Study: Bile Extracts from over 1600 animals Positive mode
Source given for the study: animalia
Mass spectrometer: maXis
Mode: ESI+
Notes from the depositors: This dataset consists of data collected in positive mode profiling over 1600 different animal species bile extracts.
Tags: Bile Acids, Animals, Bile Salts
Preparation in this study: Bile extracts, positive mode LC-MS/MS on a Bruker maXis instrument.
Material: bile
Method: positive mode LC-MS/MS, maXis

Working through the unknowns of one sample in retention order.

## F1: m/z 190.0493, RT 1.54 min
116.049 15 C8H6N+
144.043 12 C9H6NO+
145.050 3
162.055 100 C9H8NO2+
163.057 16
What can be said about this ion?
Likely Kynurenic acid, O=C(O)c1cc(=O)c2ccccc2[nH]1 (C10H7NO3, [M+H]+). Class: Quinolines and derivatives. (p = 0.80).
Ranked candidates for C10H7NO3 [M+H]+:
Kynurenic acid, O=C(O)c1cc(=O)c2ccccc2[nH]1: 0.80
8-hydroxy-2-quinolinecarboxylic acid, O=C(O)c1ccc2cccc(O)c2n1: 0.05
something else: 0.15

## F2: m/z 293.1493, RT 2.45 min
175.120 5
187.126 6
201.004 5
201.112 8 C10H17O4+
201.143 7
203.096 5
213.129 5
216.099 5
216.121 9 C10H18NO4+
218.111 8
229.135 50 C14H17N2O+
230.124 6
247.129 9
275.077 5
275.139 100 C15H19N2O3+
276.135 16
Which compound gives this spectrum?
Ion C15H21N2O4+, likely [M+H]+ of C15H20N2O4; structure open. This scan alone may not settle the call. (p = 0.74)

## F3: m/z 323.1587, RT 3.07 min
124.075 23 C7H10NO+
136.075 42 C8H10NO+
137.079 3
164.070 100 C9H10NO2+
165.075 9
182.080 10 C9H12NO3+
Which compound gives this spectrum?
Tentative composition C16H23N2O5+. (p = 0.51)

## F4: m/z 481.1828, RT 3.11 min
164.074 19
213.100 5 C13H13N2O+
226.075 10
228.098 5
229.099 16
230.103 5
240.090 7
241.056 6 C7H13O9+
241.098 39
242.102 7
255.112 80 C15H15N2O2+
256.097 100 C15H14NO3+
257.097 8
258.101 7
283.062 8
283.109 81
284.096 28 C9H18NO9+
285.115 5
301.123 11
302.091 6
303.077 7
445.169 6
Which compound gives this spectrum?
Tentative composition C22H29N2O10+. (p = 0.72)

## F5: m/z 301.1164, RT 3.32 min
162.051 14
182.093 11
198.077 19
199.096 8
200.103 12
212.093 16 C10H14NO4+
213.104 39 C13H13N2O+
214.108 8
225.063 10 C13H9N2O2+
226.074 47
227.092 10
227.117 20 C14H15N2O+
228.067 10 C13H10NO3+
228.104 13 C14H14NO2+
229.099 16 C13H13N2O2+
240.043 9
240.087 19
241.099 100 C14H13N2O2+
242.096 15
255.109 27 C15H15N2O2+
256.097 60 C15H14NO3+
283.092 9
What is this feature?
Composition C16H17N2O4+; not identified further. This scan alone may not settle the call. (p = 0.95).
Ranked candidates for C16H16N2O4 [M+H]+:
C=CC1=C(C)C(=CC2=NC(=O)C(CCC(=O)O)=C2C)NC1=O: 0.13
CCc1cc(=O)n(C)c2c1C(=O)C1=C(NC(O)C=C1C)C2=O: 0.04
something else: 0.83

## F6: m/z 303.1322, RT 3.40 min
172.079 13
198.094 13
200.098 21
201.106 15
202.128 13
212.106 22 C14H14NO+
213.068 12
214.086 18 C13H12NO2+
214.116 18
215.090 21
228.087 32
229.095 26 C13H13N2O2+
229.131 23
230.117 13 C14H16NO2+
241.100 16
242.109 14
243.113 90 C14H15N2O2+
244.112 15
257.130 61 C15H17N2O2+
258.113 100 C15H16NO3+
285.124 53 C16H17N2O3+
286.125 17
Annotation?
Tentative composition C16H19N2O4+. (p = 0.67).
Ranked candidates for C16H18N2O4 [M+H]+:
COc1cc2c(cc1OC)C1=CC(=NO)C(=O)N1C(C)(C)C2: 0.06
C=CC1=C(C)C(=O)NC1=CC1=C(C)C(CCC(=O)O)C(=O)N1: 0.05
something else: 0.89

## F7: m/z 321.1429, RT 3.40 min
200.100 11
212.102 7
214.075 6
214.110 6
214.128 9
215.081 29 C12H11N2O2+
215.119 13 C13H15N2O+
226.072 5 C10H12NO5+
228.087 17 C10H14NO5+
229.101 13
229.136 17
230.118 8 C14H16NO2+
241.098 9 C14H13N2O2+
242.107 13
243.113 71 C14H15N2O2+
244.116 7
256.097 6 C15H14NO3+
257.127 66 C15H17N2O2+
258.112 58 C15H16NO3+
259.116 9
285.121 100 C16H17N2O3+
286.128 18
Identity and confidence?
Tentative composition C16H21N2O5+. Another ion of the same compound would help confirm this. (p = 0.89)

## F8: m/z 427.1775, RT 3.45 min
105.069 9 C8H9+
107.082 6
119.084 8 C9H11+
133.101 8 C10H13+
145.098 7
147.080 8 C10H11O+
147.118 9 C11H15+
148.124 5
153.085 7
173.100 8 C9H17OS+
175.109 34
185.129 5
203.109 5 C10H19O2S+
211.152 5 C13H23S+
229.128 6
235.136 8 C11H23O3S+
251.176 6
265.190 6
269.192 5
311.200 13
329.212 100 C21H29O3+
330.216 18
Which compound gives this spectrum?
Ion C21H31O7S+, likely [M+H]+ of C21H30O7S; structure open. Class: Steroids and steroid derivatives. (p = 0.74)

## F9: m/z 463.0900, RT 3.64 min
287.057 100 C15H12ClN2O2+
288.059 15
289.055 28
290.059 4
Annotation?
Ion C21H20ClN2O8+, likely [M+H]+ of C21H19ClN2O8; structure open. (p = 0.77).
Ranked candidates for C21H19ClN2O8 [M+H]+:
Oxazepam glucuronide, O=C1Nc2ccc(Cl)cc2C(c2ccccc2)=NC1OC1OC(C(=O)O)C(O)C(O)C1O: 0.26
something else: 0.74

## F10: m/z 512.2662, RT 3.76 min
126.021 17 C2H8NO3S+
147.085 5
183.111 7
197.132 6 C15H17+
199.147 13 C15H19+
208.065 7 C7H14NO4S+
209.132 100 C16H17+
210.134 15
211.142 8
215.143 6 C15H19O+
223.147 8 C17H19+
227.143 12 C16H19O+
241.156 5 C17H21O+
293.190 5 C18H29OS+
315.210 11
333.218 38 C24H29O+
334.223 10
335.236 5
351.230 23 C24H31O2+
352.236 8
458.225 5
476.246 15 C26H38NO5S+
Which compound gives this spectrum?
Ion C26H42NO7S+, likely [M+H]+ of C26H41NO7S; structure open. Class: Steroids and steroid derivatives. This scan alone may not settle the call. (p = 0.72).
Ranked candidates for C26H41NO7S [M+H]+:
CC(CCC(=O)NCCS(=O)(=O)O)C1CCC2C3C(=O)CC4CC(O)CCC4(C)C3CC(=O)C12C (in silico): 0.10
something else: 0.90

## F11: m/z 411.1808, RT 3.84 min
107.083 4
117.073 4
133.104 4 C7H17S+
137.095 9 C9H13O+
143.086 9 C11H11+
147.115 11 C11H15+
159.117 5 C12H15+
171.122 5
175.106 12
184.075 14
188.118 4
205.113 5
213.136 5
234.097 6
251.132 4 C11H23O4S+
253.186 6
271.190 6 C15H27O4+
272.175 4
295.188 5 C17H27O4+
313.214 100 C21H29O2+
314.211 16
340.225 5
What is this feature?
Tentative composition C21H31O6S+. This scan alone may not settle the call. (p = 0.60)

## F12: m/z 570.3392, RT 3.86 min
104.105 37 C5H14NO+
124.984 6
147.109 4
151.080 4
184.072 100
185.076 8
197.081 30 C10H13O4+
198.084 7
205.123 4 C13H17O2+
205.158 4 C14H21O+
229.135 4
239.034 4
311.861 5
412.201 14
420.246 4
435.177 5
452.235 5 C20H39NO8P+
458.163 4
516.290 7 C22H47NO10P+
552.306 6
552.331 9 C26H51NO9P+
552.711 4
Annotation?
Tentatively the lipid LPC 18:1;O3 (C26H52NO10P, [M+H]+). This scan alone may not settle the call. (p = 0.89)

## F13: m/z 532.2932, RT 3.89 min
126.020 62
157.103 30 C9H17S+
159.115 31 C12H15+
169.102 17 C13H13+
183.121 22 C11H19S+
185.132 17 C14H17+
197.130 18 C15H17+
208.061 79
211.142 25
213.164 17 C16H21+
225.166 41
227.144 44
227.181 29
228.141 29 C12H22NOS+
235.152 30
317.230 25
335.234 100 C24H31O+
353.244 30 C24H33O2+
460.253 83 C26H38NO4S+
461.251 31 C23H41O7S+
462.258 19
478.252 40
Best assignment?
[M+H]+ of C26H45NO8S; a weak lead is CC(CCC(=O)NCCS(=O)(=O)O)C1CCC2C3C(O)CC4C(O)C(O)CCC4(C)C3CC(O)C12C or something close to it. Class: Steroids and steroid derivatives. (p = 0.51).
Ranked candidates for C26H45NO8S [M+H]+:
CC(CCC(=O)NCCS(=O)(=O)O)C1CCC2C3C(O)CC4C(O)C(O)CCC4(C)C3CC(O)C12C: 0.23
CC(CCC(=O)NCCS(=O)(=O)O)C1CCC2C3C(O)C(O)C4CC(O)CCC4(C)C3CC(O)C12C (in silico): 0.03
CC(CCC(=O)NCCS(=O)(=O)O)C1CCC2C3C(O)CC4CC(O)C(O)CC4(C)C3CC(O)C12C (in silico): 0.03
CC(CCC(=O)NCCS(=O)(=O)O)C1C(O)CC2C3C(O)CC4CC(O)CCC4(C)C3CC(O)C21C (in silico): 0.03
something else: 0.68

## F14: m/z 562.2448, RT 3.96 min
126.018 45 C5H4NO3+
149.131 13 C11H17+
159.120 14 C9H19S+
161.133 14 C12H17+
175.148 12 C13H19+
187.148 13 C14H19+
201.158 26
208.062 42 C7H14NO4S+
215.181 27
225.151 11
229.185 13
243.172 13 C17H23O+
243.213 10
257.193 10 C15H29OS+
316.154 12 C15H26NO4S+
321.259 21
339.262 42
340.276 14
356.173 13
464.282 100 C26H42NO4S+
465.289 34
466.268 13
Best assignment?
Tentative composition C26H44NO8S2+. Class: Steroids and steroid derivatives. (p = 0.59).
Ranked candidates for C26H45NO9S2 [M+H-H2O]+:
Taurochenodeoxycholic acid 3-sulfate, CC(CCC(=O)NCCS(=O)(=O)O)C1CCC2C3C(O)CC4CC(OS(=O)(=O)O)CCC4(C)C3CCC12C: 0.07
taurodeoxycholic acid 3-sulfate, CC(CCC(=O)NCCS(=O)(=O)O)C1CCC2C3CCC4CC(OS(=O)(=O)O)CCC4(C)C3CC(O)C12C: 0.04
something else: 0.89

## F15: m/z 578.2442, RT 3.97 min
107.085 12 C8H11+
145.101 20 C11H13+
147.115 12 C11H15+
159.119 9 C9H19S+
185.133 9 C14H17+
199.150 11
201.160 14
213.164 10 C16H21+
215.181 21
216.181 9
245.151 12 C16H21O2+
309.256 100 C23H33+
310.261 28
319.241 15
337.252 48
338.254 11
355.261 82 C24H35O2+
356.265 24
462.271 13
480.278 42 C26H42NO5S+
481.276 17 C26H41O8+
498.279 13
Best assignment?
Ion C26H44NO9S2+, likely [M+H]+ of C26H43NO9S2; structure open. Class: Steroids and steroid derivatives. (p = 0.90).
Ranked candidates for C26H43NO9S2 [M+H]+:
CC(CCC(=O)NCCS(=O)(=O)O)C1CCC2C3CCC4CC(OS(=O)(=O)O)CCC4(C)C3CC(=O)C12C (in silico): 0.15
something else: 0.85

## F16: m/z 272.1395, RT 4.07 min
116.048 26 C8H6N+
117.053 4
143.061 100 C9H7N2+
144.062 8
171.056 15 C10H7N2O+
173.070 6 C10H9N2O+
183.054 3
189.067 29 C10H9N2O2+
190.067 3
199.047 4
217.059 17
272.138 11 precursor
What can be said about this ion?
Tentative composition C15H18N3O2+. This scan alone may not settle the call. (p = 0.80)

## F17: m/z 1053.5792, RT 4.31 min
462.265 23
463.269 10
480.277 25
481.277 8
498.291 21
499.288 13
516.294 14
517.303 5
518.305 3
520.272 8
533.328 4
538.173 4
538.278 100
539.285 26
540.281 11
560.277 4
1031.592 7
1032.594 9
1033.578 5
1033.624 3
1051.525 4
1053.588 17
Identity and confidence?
Composition C52H90N2NaO14S2+; not identified further. Much of the strong signal is not assigned to this ion.

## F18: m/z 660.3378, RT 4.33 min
126.021 9 C2H8NO3S+
208.063 10 C7H14NO4S+
213.163 4
227.180 5
241.198 4
319.241 6 C24H31+
337.252 26
338.256 6
355.264 4
462.265 100
463.267 34
464.270 11
480.278 20
481.277 6
Which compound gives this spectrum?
Tentative composition C32H54NO11S+. (p = 0.63)

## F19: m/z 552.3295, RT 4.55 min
104.107 19 C5H14NO+
125.003 7
126.026 7
148.002 3
184.073 100
185.074 5
191.112 3
225.050 3
225.164 3
241.191 4
258.112 5
500.264 4
518.197 3
534.316 4 C26H49NO8P+
536.240 3
538.255 3
550.354 3
Which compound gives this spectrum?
Tentatively the lipid LPC 18:2;O2 (C26H50NO9P, [M+H]+). (p = 0.69)

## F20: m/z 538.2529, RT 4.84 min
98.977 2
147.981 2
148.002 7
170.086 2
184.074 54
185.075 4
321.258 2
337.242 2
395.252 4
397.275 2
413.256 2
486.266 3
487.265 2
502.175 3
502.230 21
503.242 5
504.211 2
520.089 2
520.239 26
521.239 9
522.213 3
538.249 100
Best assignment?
Neutral losses: H2O to 520.239, 2 H2O to 502.230. No confident formula. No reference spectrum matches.

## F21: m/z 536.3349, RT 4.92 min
104.108 18 C5H14NO+
184.073 100
185.076 6
518.319 9 C26H49NO7P+
520.239 3
What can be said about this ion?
Tentatively the lipid LPC 18:2;O (C26H50NO8P, [M+H]+). (p = 0.92)

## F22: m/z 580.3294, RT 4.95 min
148.004 100
149.005 6
150.006 5
184.072 4
401.287 4
437.301 4
466.294 4
506.317 4
507.339 3
524.278 8
526.296 51
527.292 14
528.302 7 C27H46NO7S+
538.256 15
539.256 8
542.291 7
544.317 21
545.307 7
556.262 5
557.263 3
562.314 12 C29H49NNaO6S+
580.322 5 precursor
What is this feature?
Ion C29H51NNaO7S+, likely [M+Na]+ of C29H51NO7S; structure open. Class: Steroids and steroid derivatives. (p = 0.71).
Ranked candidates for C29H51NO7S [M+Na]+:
CC(CCCC(C)C1CCC2C3C(O)CC4CC(O)CCC4(C)C3CC(O)C12C)C(=O)NCCS(=O)(=O)O: 0.10
something else: 0.90
